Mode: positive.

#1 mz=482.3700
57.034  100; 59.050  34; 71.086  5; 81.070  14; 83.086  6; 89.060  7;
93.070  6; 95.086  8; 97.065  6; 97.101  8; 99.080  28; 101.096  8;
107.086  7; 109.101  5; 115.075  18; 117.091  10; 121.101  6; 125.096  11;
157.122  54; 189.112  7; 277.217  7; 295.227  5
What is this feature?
C24H52NO8+; most likely C24H48O8 as [M+NH4]+. No structure assigned. Observed at 3.8 min.
Possible structures for C24H48O8 [M+NH4]+ (probability): C=CCOCC(C)OCC(C)OCC(C)OCC(C)OCC(C)OCC(C)OCC(C)O (in silico) 10% | 1,5,9,13,17,21,25,29-octaoxacyclodotriacontane, C1COCCCOCCCOCCCOCCCOCCCOCCCOCCCOC1 8% | other 82%
Assigned peaks: m/z 57.034 C3H5O+ | m/z 59.050 C3H7O+ | m/z 71.086 C5H11+ | m/z 81.070 C6H9+ | m/z 83.086 C6H11+ | m/z 89.060 C4H9O2+ | m/z 93.070 C7H9+ | m/z 95.086 C7H11+ | m/z 97.065 C6H9O+ | m/z 97.101 C7H13+ | m/z 99.080 C6H11O+ | m/z 101.096 C6H13O+ | m/z 107.086 C8H11+ | m/z 109.101 C8H13+ | m/z 115.075 C6H11O2+ | m/z 117.091 C6H13O2+ | m/z 121.101 C9H13+ | m/z 125.096 C8H13O+ | m/z 157.122 C9H17O2+ | m/z 189.112 C9H17O4+

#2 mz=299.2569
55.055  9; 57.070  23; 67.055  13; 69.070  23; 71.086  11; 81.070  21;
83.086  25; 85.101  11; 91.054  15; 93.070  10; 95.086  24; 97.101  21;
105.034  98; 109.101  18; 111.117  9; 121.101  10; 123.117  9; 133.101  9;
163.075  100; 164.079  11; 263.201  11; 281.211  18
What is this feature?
The ion is C18H35O3+. Observed at 3.8 min.

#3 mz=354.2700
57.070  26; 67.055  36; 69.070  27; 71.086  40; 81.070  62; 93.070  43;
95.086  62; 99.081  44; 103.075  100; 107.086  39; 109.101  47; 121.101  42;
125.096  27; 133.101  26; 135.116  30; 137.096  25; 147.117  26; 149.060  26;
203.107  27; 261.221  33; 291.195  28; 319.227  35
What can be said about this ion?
Best ion formula, uncertain: C21H37O4+. The selected precursor is its M+1 isotope peak. Observed at 3.8 min.

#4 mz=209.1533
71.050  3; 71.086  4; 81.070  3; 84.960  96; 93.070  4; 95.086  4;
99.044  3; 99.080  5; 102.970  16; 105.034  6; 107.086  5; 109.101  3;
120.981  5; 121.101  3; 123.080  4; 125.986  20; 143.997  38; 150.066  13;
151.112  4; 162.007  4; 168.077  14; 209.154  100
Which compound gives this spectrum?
C13H21O2+; most likely C13H20O2 as [M+H]+. No structure assigned. Some main peaks are unassigned, so the spectrum may be mixed. Observed at 3.8 min.

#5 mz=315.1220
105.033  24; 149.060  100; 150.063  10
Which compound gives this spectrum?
Likely Diethylene glycol dibenzoate, O=C(OCCOCCOC(=O)c1ccccc1)c1ccccc1 (C18H18O5, [M+H]+). Observed at 3.8 min.
Possible structures for C18H18O5 [M+H]+ (probability): Diethylene glycol dibenzoate, O=C(OCCOCCOC(=O)c1ccccc1)c1ccccc1 84% | other 16%
Assigned peaks: m/z 105.033 C7H5O+ benzoyl | m/z 149.060 C9H9O2+ (C9H10O3 lost)

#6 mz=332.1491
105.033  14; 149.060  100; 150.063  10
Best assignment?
Tentatively Diethylene glycol dibenzoate, O=C(OCCOCCOC(=O)c1ccccc1)c1ccccc1 (C18H18O5, [M+NH4]+). Class: Benzene and substituted derivatives. Observed at 3.8 min.
Possible structures for C18H18O5 [M+NH4]+ (probability): Diethylene glycol dibenzoate, O=C(OCCOCCOC(=O)c1ccccc1)c1ccccc1 70% | other 30%
Assigned peaks: m/z 105.033 C7H5O+ | m/z 149.060 C9H9O2+ (C9H13NO3 lost)

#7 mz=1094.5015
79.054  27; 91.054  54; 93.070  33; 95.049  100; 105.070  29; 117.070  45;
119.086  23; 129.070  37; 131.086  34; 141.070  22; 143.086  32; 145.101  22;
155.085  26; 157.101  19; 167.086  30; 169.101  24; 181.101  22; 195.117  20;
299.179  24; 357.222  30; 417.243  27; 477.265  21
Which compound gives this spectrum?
By mass alone: 169.101 C13H13+, 157.101 C12H13+, 155.085 C12H11+, 145.101 C11H13+, 143.086 C11H11+, 141.070 C11H9+, 131.086 C10H11+, 129.070 C10H9+, 119.086 C9H11+, 117.070 C9H9+, 105.070 C8H9+, 93.070 C7H9+, 91.054 C7H7+, 79.054 C6H7+. Often a marker: 91.054 (benzyl or tropylium); isomers are possible. No formula scored well. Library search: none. Observed at 3.8 min.

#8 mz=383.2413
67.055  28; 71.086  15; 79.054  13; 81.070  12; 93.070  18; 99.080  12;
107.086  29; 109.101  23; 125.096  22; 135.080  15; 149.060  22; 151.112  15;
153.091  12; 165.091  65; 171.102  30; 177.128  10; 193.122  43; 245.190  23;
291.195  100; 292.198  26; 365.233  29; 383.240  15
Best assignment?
Best ion formula, uncertain: C21H35O6+. This scan alone may not settle the call. Observed at 3.8 min.
Assigned peaks: m/z 67.055 C5H7+ | m/z 71.086 C5H11+ | m/z 79.054 C6H7+ | m/z 81.070 C6H9+ | m/z 93.070 C7H9+ | m/z 99.080 C6H11O+ | m/z 107.086 C8H11+ | m/z 109.101 C8H13+ | m/z 125.096 C8H13O+ | m/z 135.080 C9H11O+ | m/z 149.060 C9H9O2+ | m/z 151.112 C10H15O+ | m/z 153.091 C9H13O2+ | m/z 165.091 C10H13O2+ | m/z 171.102 C9H15O3+ | m/z 177.128 C12H17O+ | m/z 193.122 C12H17O2+ (C9H18O4 lost) | m/z 245.190 C17H25O+ (C4H10O5 lost) | m/z 291.195 C18H27O3+ (C3H8O3 lost) | m/z 365.233 C21H33O5+ (H2O lost) | m/z 383.240 precursor

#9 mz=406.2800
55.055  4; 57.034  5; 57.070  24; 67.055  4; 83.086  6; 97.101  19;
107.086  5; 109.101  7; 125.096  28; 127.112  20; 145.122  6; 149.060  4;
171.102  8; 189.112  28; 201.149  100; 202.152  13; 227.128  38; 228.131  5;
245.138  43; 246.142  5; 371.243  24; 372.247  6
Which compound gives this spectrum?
Best ion formula, uncertain: C20H40NO7+. Observed at 3.8 min.
Assigned peaks: m/z 57.034 C3H5O+ | m/z 57.070 C4H9+ | m/z 67.055 C5H7+ | m/z 83.086 C6H11+ | m/z 97.101 C7H13+ | m/z 107.086 C8H11+ | m/z 109.101 C8H13+ | m/z 125.096 C8H13O+ | m/z 127.112 C8H15O+ | m/z 145.122 C8H17O2+ | m/z 171.102 C9H15O3+ | m/z 189.112 C9H17O4+ | m/z 201.149 C11H21O3+ | m/z 245.138 C12H21O5+ (C8H19NO2 lost) | m/z 371.243 C20H35O6+ (H2O + NH3 lost)

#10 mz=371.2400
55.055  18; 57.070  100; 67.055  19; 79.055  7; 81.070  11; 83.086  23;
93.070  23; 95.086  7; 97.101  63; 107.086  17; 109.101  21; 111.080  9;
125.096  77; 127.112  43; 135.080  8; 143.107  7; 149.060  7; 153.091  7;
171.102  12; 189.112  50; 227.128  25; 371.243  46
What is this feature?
Best ion formula, uncertain: C20H35O6+. Observed at 3.8 min.
Assigned peaks: m/z 55.055 C4H7+ | m/z 57.070 C4H9+ | m/z 67.055 C5H7+ | m/z 79.055 C6H7+ | m/z 81.070 C6H9+ | m/z 83.086 C6H11+ | m/z 93.070 C7H9+ | m/z 95.086 C7H11+ | m/z 97.101 C7H13+ | m/z 107.086 C8H11+ | m/z 109.101 C8H13+ | m/z 111.080 C7H11O+ | m/z 125.096 C8H13O+ | m/z 127.112 C8H15O+ | m/z 135.080 C9H11O+ | m/z 143.107 C8H15O2+ | m/z 149.060 C9H9O2+ | m/z 153.091 C9H13O2+ | m/z 171.102 C9H15O3+ | m/z 189.112 C9H17O4+ (C11H18O2 lost) | m/z 227.128 C12H19O4+ (C8H16O2 lost) | m/z 371.243 precursor

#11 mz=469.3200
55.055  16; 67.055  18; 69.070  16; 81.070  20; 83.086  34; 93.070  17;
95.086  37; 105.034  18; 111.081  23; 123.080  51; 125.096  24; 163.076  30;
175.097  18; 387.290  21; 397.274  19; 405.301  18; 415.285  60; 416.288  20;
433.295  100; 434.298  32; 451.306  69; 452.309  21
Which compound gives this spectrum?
Best ion formula, uncertain: C23H49O7S+. This scan alone may not settle the call. Observed at 3.8 min.
Possible structures for C23H48O7S [M+H]+ (probability): OCCOCCOCCOCCOCCOCCOCCCCCCCCCCCS 30% | CCCCCCCCCCC(S)OCCOCCOCCOCCOCCOCCO 3% | other 67%
Assigned peaks: m/z 55.055 C4H7+ | m/z 67.055 C5H7+ | m/z 69.070 C5H9+ | m/z 81.070 C6H9+ | m/z 83.086 C6H11+ | m/z 93.070 C7H9+ | m/z 95.086 C7H11+ | m/z 105.034 C7H5O+ | m/z 111.081 C7H11O+ | m/z 123.080 C8H11O+ | m/z 125.096 C8H13O+ | m/z 163.076 C10H11O2+ | m/z 175.097 C8H15O4+ | m/z 387.290 C22H43O3S+ (CH6O4 lost) | m/z 405.301 C22H45O4S+ (CH2O2 + H2O lost)

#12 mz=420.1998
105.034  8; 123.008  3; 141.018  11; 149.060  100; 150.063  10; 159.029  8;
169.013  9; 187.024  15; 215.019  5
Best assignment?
Likely 2-[2-[2-(2-benzoyloxyethoxy)ethoxy]ethoxy]ethyl benzoate, O=C(OCCOCCOCCOCCOC(=O)c1ccccc1)c1ccccc1 (C22H26O7, [M+NH4]+). Class: Benzene and substituted derivatives. Observed at 3.8 min.
Possible structures for C22H26O7 [M+NH4]+ (probability): 2-[2-[2-(2-benzoyloxyethoxy)ethoxy]ethoxy]ethyl benzoate, O=C(OCCOCCOCCOCCOC(=O)c1ccccc1)c1ccccc1 74% | other 26%
Assigned peaks: m/z 105.034 C7H5O+ benzoyl | m/z 141.018 C6H5O4+ | m/z 149.060 C9H9O2+ | m/z 159.029 C6H7O5+ | m/z 169.013 C7H5O5+ | m/z 187.024 C7H7O6+ | m/z 215.019 C8H7O7+

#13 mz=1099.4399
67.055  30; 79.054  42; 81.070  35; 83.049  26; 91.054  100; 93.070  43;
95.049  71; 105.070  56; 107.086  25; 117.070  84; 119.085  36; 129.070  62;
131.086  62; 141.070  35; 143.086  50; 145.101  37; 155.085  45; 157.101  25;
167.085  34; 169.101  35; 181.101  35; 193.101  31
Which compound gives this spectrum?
By mass alone: 169.101 C13H13+, 157.101 C12H13+, 155.085 C12H11+, 145.101 C11H13+, 143.086 C11H11+, 141.070 C11H9+, 131.086 C10H11+, 129.070 C10H9+, 119.085 C9H11+, 117.070 C9H9+, 107.086 C8H11+, 105.070 C8H9+, 93.070 C7H9+, 91.054 C7H7+, 81.070 C6H9+, 79.054 C6H7+, 67.055 C5H7+. Often a marker: 91.054 (benzyl or tropylium); isomers are possible. No formula scored well. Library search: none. Observed at 3.9 min.

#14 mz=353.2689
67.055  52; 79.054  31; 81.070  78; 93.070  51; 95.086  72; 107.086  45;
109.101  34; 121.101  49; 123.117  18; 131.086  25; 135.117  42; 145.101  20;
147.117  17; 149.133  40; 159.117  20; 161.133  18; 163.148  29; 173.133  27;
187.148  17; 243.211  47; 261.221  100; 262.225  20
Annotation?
Tentatively the lipid MG 18:3 (C21H36O4, [M+H]+). Observed at 3.9 min.
Assigned peaks: m/z 67.055 C5H7+ | m/z 79.054 C6H7+ | m/z 81.070 C6H9+ | m/z 93.070 C7H9+ | m/z 95.086 C7H11+ | m/z 107.086 C8H11+ | m/z 109.101 C8H13+ | m/z 121.101 C9H13+ | m/z 123.117 C9H15+ | m/z 131.086 C10H11+ | m/z 135.117 C10H15+ | m/z 145.101 C11H13+ | m/z 147.117 C11H15+ | m/z 149.133 C11H17+ | m/z 159.117 C12H15+ (C9H22O4 lost) | m/z 161.133 C12H17+ (C9H20O4 lost) | m/z 163.148 C12H19+ (C9H18O4 lost) | m/z 173.133 C13H17+ (C8H20O4 lost) | m/z 187.148 C14H19+ (C7H18O4 lost) | m/z 243.211 C18H27+ (C3H10O4 lost) | m/z 261.221 C18H29O+ (C3H8O3 lost)

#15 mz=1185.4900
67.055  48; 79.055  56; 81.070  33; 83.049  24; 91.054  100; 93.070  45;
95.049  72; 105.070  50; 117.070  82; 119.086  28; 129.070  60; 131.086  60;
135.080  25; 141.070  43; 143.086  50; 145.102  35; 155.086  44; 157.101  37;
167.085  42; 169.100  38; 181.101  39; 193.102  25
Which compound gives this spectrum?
By mass alone: 157.101 C12H13+, 155.086 C12H11+, 145.102 C11H13+, 143.086 C11H11+, 141.070 C11H9+, 131.086 C10H11+, 129.070 C10H9+, 119.086 C9H11+, 117.070 C9H9+, 105.070 C8H9+, 93.070 C7H9+, 91.054 C7H7+, 81.070 C6H9+, 79.055 C6H7+, 67.055 C5H7+. Often a marker: 91.054 (benzyl or tropylium); isomers are possible. No formula scored well. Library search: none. Observed at 3.9 min.

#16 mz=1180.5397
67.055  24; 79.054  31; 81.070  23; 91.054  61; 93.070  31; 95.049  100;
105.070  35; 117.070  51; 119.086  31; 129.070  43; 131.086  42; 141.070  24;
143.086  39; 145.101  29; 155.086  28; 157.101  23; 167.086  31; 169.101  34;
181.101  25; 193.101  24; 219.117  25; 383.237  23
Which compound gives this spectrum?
By mass alone: 169.101 C13H13+, 157.101 C12H13+, 155.086 C12H11+, 145.101 C11H13+, 143.086 C11H11+, 141.070 C11H9+, 131.086 C10H11+, 129.070 C10H9+, 119.086 C9H11+, 117.070 C9H9+, 105.070 C8H9+, 93.070 C7H9+, 91.054 C7H7+, 81.070 C6H9+, 79.054 C6H7+, 67.055 C5H7+. Often a marker: 91.054 (benzyl or tropylium); isomers are possible. No formula scored well. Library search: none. Observed at 3.9 min.

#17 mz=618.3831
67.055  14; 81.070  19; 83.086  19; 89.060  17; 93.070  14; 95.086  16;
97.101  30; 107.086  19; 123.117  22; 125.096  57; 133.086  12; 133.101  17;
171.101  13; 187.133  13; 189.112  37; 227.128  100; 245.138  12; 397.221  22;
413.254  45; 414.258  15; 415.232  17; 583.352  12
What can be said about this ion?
Best ion formula, uncertain: C31H56NO11+. Observed at 3.9 min.
Assigned peaks: m/z 67.055 C5H7+ | m/z 81.070 C6H9+ | m/z 83.086 C6H11+ | m/z 89.060 C4H9O2+ | m/z 93.070 C7H9+ | m/z 95.086 C7H11+ | m/z 97.101 C7H13+ | m/z 107.086 C8H11+ | m/z 123.117 C9H15+ | m/z 125.096 C8H13O+ | m/z 133.086 C6H13O3+ | m/z 133.101 C10H13+ | m/z 171.101 C9H15O3+ | m/z 187.133 C10H19O3+ | m/z 189.112 C9H17O4+ | m/z 227.128 C12H19O4+ | m/z 245.138 C12H21O5+ | m/z 397.221 C21H33O7+ | m/z 413.254 C22H37O7+ | m/z 415.232 C21H35O8+ | m/z 583.352 C31H51O10+ (H2O + NH3 lost)

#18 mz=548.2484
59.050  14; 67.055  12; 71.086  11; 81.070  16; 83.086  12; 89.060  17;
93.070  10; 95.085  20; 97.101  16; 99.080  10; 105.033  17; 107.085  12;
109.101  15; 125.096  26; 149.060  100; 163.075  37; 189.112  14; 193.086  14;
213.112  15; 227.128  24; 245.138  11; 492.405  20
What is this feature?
Best ion formula, uncertain: C28H38NO10+. Observed at 3.9 min.
Possible structures for C28H34O10 [M+NH4]+ (probability): bis[2-(2-benzoyloxyethoxy)ethyl] hexanedioate, O=C(CCCCC(=O)OCCOCCOC(=O)c1ccccc1)OCCOCCOC(=O)c1ccccc1 30% | other 70%
Assigned peaks: m/z 59.050 C3H7O+ | m/z 67.055 C5H7+ | m/z 71.086 C5H11+ | m/z 81.070 C6H9+ | m/z 83.086 C6H11+ | m/z 89.060 C4H9O2+ | m/z 93.070 C7H9+ | m/z 95.085 C7H11+ | m/z 97.101 C7H13+ | m/z 99.080 C6H11O+ | m/z 105.033 C7H5O+ | m/z 107.085 C8H11+ | m/z 109.101 C8H13+ | m/z 125.096 C8H13O+ | m/z 149.060 C9H9O2+ | m/z 163.075 C10H11O2+ | m/z 189.112 C9H17O4+ | m/z 193.086 C11H13O3+ | m/z 213.112 C11H17O4+ | m/z 227.128 C12H19O4+ | m/z 245.138 C12H21O5+

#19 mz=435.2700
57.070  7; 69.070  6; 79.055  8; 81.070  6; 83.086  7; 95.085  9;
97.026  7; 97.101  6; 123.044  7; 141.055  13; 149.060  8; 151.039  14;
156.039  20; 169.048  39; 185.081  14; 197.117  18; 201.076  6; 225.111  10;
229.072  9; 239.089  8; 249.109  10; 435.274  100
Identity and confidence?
By mass alone: 97.101 C7H13+, 95.085 C7H11+, 83.086 C6H11+, 81.070 C6H9+, 79.055 C6H7+, 69.070 C5H9+, 57.070 C4H9+. Ranked ion formulas (unconfirmed): C23H40NaO6+ (100% of fragment height). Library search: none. Observed at 4.0 min.

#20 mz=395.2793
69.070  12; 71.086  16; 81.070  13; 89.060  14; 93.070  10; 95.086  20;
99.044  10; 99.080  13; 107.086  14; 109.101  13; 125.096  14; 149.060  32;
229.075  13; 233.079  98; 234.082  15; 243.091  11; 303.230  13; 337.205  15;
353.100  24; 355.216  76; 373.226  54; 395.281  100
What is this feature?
The ion is C23H39O5+. This scan alone may not settle the call. Observed at 4.0 min.

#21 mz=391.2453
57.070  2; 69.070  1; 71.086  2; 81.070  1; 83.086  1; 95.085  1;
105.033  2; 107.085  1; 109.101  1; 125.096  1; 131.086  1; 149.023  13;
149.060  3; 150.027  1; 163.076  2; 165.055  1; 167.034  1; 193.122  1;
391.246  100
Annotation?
C21H36NaO5+; most likely C21H36O5 as [M+Na]+. No structure assigned. This scan alone may not settle the call. Observed at 4.0 min.
Assigned peaks: m/z 57.070 C4H9+ | m/z 71.086 C5H11+ | m/z 81.070 C6H9+ | m/z 83.086 C6H11+ | m/z 95.085 C7H11+ | m/z 105.033 C7H5O+ | m/z 107.085 C8H11+ | m/z 109.101 C8H13+ | m/z 125.096 C8H13O+ | m/z 131.086 C10H11+ | m/z 149.023 C8H5O3+ | m/z 149.060 C9H9O2+ | m/z 163.076 C10H11O2+ | m/z 165.055 C9H9O3+ | m/z 167.034 C8H7O4+ | m/z 193.122 C12H17O2+ (C9H19NaO3 lost) | m/z 391.246 precursor

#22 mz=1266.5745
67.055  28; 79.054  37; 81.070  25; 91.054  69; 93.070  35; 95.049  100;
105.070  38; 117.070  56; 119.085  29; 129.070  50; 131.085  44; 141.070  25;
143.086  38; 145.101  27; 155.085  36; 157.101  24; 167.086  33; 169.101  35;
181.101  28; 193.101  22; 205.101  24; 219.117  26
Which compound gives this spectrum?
By mass alone: 169.101 C13H13+, 157.101 C12H13+, 155.085 C12H11+, 145.101 C11H13+, 143.086 C11H11+, 141.070 C11H9+, 131.085 C10H11+, 129.070 C10H9+, 119.085 C9H11+, 117.070 C9H9+, 105.070 C8H9+, 93.070 C7H9+, 91.054 C7H7+, 81.070 C6H9+, 79.054 C6H7+, 67.055 C5H7+. Often a marker: 91.054 (benzyl or tropylium); isomers are possible. No formula scored well. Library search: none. Observed at 4.0 min.

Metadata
Sample origin: Homo sapiens
Acquired on: Q Exactive
Study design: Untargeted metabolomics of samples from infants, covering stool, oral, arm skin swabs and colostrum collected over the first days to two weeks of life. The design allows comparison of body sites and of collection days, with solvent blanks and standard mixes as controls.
Run details: time: day 5; material: oral cavity swab; extract: ethanol-water (9:1); method: C18 reverse phase, positive ESI, Q Exactive
Keywords: SEED, untargeted metabolomics, fecal
